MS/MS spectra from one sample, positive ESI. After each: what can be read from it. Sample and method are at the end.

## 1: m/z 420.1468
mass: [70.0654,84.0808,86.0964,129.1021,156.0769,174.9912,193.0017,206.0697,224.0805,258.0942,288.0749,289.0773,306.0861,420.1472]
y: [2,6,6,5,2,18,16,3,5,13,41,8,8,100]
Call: Ion formula probably C15H27NNaO11+. A better scan would help confirm this. Retention 21 s.

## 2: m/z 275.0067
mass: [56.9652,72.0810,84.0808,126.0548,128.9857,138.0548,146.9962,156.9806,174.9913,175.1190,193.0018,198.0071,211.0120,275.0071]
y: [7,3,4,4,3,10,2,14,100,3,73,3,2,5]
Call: Reads as metal adduct ion. (p = 0.89). Retention 21 s.

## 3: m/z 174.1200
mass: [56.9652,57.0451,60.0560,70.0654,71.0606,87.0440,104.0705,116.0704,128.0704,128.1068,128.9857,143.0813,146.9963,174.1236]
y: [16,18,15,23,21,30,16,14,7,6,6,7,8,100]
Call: Formula: undetermined. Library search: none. Retention 22 s.

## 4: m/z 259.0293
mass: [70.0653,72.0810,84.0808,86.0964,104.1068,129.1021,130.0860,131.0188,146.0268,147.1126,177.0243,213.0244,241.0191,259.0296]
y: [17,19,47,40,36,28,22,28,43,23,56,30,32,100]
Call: Losses from the precursor: H2O to 241.0191, CH2O2 to 213.0244. Candidate ion formulas, none certain: C10H12ClN2O2S+ 0.84. If right, neutral C10H11ClN2O2S, [M+H]+. Assuming C10H12ClN2O2S+: fragment formulas: 241.0191 C10H10ClN2OS+, 213.0244 C9H10ClN2S+, 177.0243 C6H10ClN2S+, 146.0268 C5H8NO2S+, 84.0808 C5H10N+, 72.0810 C4H10N+, 70.0653 C4H8N+. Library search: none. Retention 22 s.

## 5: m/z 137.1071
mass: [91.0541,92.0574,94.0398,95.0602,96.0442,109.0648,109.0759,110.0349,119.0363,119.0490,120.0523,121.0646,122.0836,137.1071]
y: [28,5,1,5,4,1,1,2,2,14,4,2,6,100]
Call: C8H13N2+; most likely C8H12N2 as [M+H]+. No structure assigned. (p = 0.80). Retention 22 s.
Fragment ions: 91.0541 C7H7+ (CH6N2 lost) | 95.0602 C5H7N2+ (C3H6 lost) | 109.0759 C6H9N2+ (C2H4 lost) | 122.0836 C7H10N2+• | 137.1071 C8H13N2+ precursor
Candidates for C8H12N2 [M+H]+, with the chance of each: 2-Isopropyl-5-methylpyrazine, Cc1cnc(C(C)C)cn1, p=0.06 | 2,6-Diethylpyrazine, CCc1cncc(CC)n1, p=0.03 | 2,5-diethylpyrazine, CCc1cnc(CC)cn1, p=0.03 | none of these, p=0.88

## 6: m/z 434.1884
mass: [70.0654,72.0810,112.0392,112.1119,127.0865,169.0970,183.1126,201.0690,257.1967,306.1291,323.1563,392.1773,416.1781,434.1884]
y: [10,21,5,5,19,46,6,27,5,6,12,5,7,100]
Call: C17H32N5O4S2+; most likely C17H31N5O4S2 as [M+H]+. No structure assigned. Likely class: Carboxylic acids and derivatives. (p = 0.87). Retention 23 s.
Fragment ions: 70.0654 C4H8N+ | 72.0810 C4H10N+ | 112.0392 C5H6NO2+ | 112.1119 C7H14N+ | 127.0865 C6H11N2O+ | 169.0970 C8H13N2O2+ | 183.1126 C9H15N2O2+ | 257.1967 C12H25N4O2+ | 306.1291 C12H24N3O2S2+ | 323.1563 C12H27N4O2S2+ | 392.1773 C15H30N5O3S2+ (C2H2O lost) | 416.1781 C17H30N5O3S2+ (H2O lost) | 434.1884 C17H32N5O4S2+ precursor

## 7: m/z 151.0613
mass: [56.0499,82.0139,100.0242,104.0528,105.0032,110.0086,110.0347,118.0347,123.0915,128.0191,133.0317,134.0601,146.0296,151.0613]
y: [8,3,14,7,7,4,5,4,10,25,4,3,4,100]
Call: Ion formula probably C5H12NO2S+. What was isolated is the M+1 isotope of that ion. Retention 23 s.

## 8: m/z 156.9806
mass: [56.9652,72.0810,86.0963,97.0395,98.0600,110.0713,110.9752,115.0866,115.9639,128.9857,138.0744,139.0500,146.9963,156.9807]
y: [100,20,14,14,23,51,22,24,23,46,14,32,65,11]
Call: Losses from the precursor: CO to 128.9857, CH2O2 to 110.9752. Formula: undetermined. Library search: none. Retention 23 s.

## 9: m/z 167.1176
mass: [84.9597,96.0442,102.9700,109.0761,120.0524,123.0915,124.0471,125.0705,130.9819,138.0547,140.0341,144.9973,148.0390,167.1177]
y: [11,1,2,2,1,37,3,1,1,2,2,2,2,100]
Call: The ion is C9H15N2O+. A better scan would help confirm this. (p = 0.97). Retention 23 s.
Fragment ions: 109.0761 C6H9N2+ (C3H6O lost) | 123.0915 C7H11N2+ (C2H4O lost) | 167.1177 C9H15N2O+ precursor

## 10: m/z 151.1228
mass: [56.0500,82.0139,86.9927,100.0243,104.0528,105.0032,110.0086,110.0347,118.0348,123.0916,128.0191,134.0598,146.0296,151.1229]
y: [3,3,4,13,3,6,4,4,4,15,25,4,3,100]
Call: The ion is C9H15N2+. A better scan would help confirm this. Retention 24 s.

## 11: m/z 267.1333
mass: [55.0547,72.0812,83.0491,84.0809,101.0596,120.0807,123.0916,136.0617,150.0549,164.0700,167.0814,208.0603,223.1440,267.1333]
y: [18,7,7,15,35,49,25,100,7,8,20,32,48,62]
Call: Ion formula probably C13H19N2O4+. This ion alone may not settle the call. (p = 0.84). Retention 25 s.
Fragment ions: 55.0547 C4H7+ | 72.0812 C4H10N+ | 83.0491 C5H7O+ | 84.0809 C5H10N+ | 101.0596 C5H9O2+ | 120.0807 C8H10N+ | 123.0916 C7H11N2+ | 150.0549 C8H8NO2+ | 164.0700 C9H10NO2+ | 167.0814 C8H11N2O2+ | 208.0603 C10H10NO4+ (C3H9N lost) | 223.1440 C12H19N2O2+ (CO2 lost) | 267.1333 C13H19N2O4+ precursor

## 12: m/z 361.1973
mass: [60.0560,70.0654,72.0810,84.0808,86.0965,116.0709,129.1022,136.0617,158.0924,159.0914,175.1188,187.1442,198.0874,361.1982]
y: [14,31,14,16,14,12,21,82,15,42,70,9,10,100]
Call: Candidate ion formulas, none certain: C17H25N6O3+ 0.56. If right, neutral C17H24N6O3, [M+H]+. Assuming C17H25N6O3+: peaks explained: 198.0874 C8H12N3O3+, 187.1442 C9H19N2O2+, 175.1188 C6H15N4O2+, 159.0914 C10H11N2+, 158.0924 C6H12N3O2+, 136.0617 C5H6N5+, 129.1022 C6H13N2O+, 116.0709 C5H10NO2+, 86.0965 C5H12N+, 84.0808 C5H10N+, 72.0810 C4H10N+, 70.0654 C4H8N+. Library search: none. Retention 25 s.

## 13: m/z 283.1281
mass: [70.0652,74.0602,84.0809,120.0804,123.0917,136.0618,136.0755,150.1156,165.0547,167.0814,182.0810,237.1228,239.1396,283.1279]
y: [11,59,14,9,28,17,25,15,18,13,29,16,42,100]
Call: Likely Thr-Tyr, CC(O)C(N)C(=O)NC(Cc1ccc(O)cc1)C(=O)O or a close isomer (C13H18N2O5, [M+H]+). Likely class: Carboxylic acids and derivatives. (p = 0.76). Retention 26 s.
Fragment ions: 70.0652 C4H8N+ | 74.0602 C3H8NO+ | 84.0809 C5H10N+ | 120.0804 C8H10N+ | 123.0917 C7H11N2+ | 136.0755 C8H10NO+ | 150.1156 C9H14N2+• | 165.0547 C9H9O3+ | 167.0814 C8H11N2O2+ | 182.0810 C9H12NO3+ | 237.1228 C12H17N2O3+ (CH2O2 lost) | 239.1396 C12H19N2O3+ (CO2 lost) | 283.1279 C13H19N2O5+ precursor
Candidates for C13H18N2O5 [M+H]+, with the chance of each: Thr-Tyr, CC(O)C(N)C(=O)NC(Cc1ccc(O)cc1)C(=O)O, p=0.76 | none of these, p=0.24

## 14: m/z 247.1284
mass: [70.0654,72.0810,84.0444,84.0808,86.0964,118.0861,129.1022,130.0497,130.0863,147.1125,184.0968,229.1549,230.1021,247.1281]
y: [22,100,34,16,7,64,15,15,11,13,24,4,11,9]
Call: Tentatively gamma-glutamylvaline, CC(C)C(NC(=O)CCC(N)C(=O)O)C(=O)O (C10H18N2O5, [M+H]+). Likely class: Carboxylic acids and derivatives. (p = 0.68). Retention 26 s.
Fragment ions: 70.0654 C4H8N+ | 72.0810 C4H10N+ | 84.0444 C4H6NO+ | 84.0808 C5H10N+ | 86.0964 C5H12N+ | 118.0861 C5H12NO2+ | 129.1022 C6H13N2O+ | 130.0497 C5H8NO3+ | 130.0863 C6H12NO2+ | 147.1125 C6H15N2O2+ | 184.0968 C9H14NO3+ (CH5NO2 lost) | 230.1021 C10H16NO5+ (NH3 lost) | 247.1281 C10H19N2O5+ precursor
Candidates for C10H18N2O5 [M+H]+, with the chance of each: gamma-glutamylvaline, CC(C)C(NC(=O)CCC(N)C(=O)O)C(=O)O, p=0.68 | 2-amino-5-[[(1S)-1-carboxybutyl]amino]-5-oxopentanoic acid, CCCC(NC(=O)CCC(N)C(=O)O)C(=O)O, p=0.04 | none of these, p=0.28

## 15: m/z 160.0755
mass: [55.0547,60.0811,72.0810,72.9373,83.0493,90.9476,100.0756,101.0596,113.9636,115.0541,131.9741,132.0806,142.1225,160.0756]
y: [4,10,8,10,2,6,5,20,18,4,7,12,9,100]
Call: Ion formula probably C10H10NO+. Retention 27 s.

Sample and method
Sample origin: Rattus norvegicus
Acquired on: Q Exactive
Preparation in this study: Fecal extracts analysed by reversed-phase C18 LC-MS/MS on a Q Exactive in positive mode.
Setting: chronic disruption of rhythms
Material: feces
Treatment: control diet
Study: ONR Primary - Rat - fecal
Repository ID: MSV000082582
